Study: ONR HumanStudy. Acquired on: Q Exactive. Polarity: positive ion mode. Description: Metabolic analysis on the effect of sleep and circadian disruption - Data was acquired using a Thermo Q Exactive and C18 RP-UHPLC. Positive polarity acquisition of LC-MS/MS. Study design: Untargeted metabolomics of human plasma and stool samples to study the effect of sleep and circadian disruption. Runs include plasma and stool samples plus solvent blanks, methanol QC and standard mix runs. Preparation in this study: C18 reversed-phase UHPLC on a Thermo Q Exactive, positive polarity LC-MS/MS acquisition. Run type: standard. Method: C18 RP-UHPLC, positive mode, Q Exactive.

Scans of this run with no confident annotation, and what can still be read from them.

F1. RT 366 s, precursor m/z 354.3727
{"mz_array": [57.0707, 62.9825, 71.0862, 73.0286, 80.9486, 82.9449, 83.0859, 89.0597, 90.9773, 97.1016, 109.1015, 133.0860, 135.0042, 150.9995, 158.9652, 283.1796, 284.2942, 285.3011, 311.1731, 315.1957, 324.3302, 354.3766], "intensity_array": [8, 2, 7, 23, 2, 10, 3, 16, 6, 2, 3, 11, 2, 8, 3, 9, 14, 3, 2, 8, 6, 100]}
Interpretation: Formula: undetermined. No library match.

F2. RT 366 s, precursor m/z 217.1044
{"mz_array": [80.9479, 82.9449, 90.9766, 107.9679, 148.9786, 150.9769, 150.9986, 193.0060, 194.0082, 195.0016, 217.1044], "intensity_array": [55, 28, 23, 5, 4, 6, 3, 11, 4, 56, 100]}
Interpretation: Reads as inorganic or metal-containing ion. A better scan would help confirm this.

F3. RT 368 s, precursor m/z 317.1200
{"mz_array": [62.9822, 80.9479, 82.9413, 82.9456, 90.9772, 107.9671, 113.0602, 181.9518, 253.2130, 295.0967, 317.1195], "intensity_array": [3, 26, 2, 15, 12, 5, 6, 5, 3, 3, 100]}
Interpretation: Best ion formula, uncertain: C12H22NaO8+. Another ion of the same compound would help confirm this.
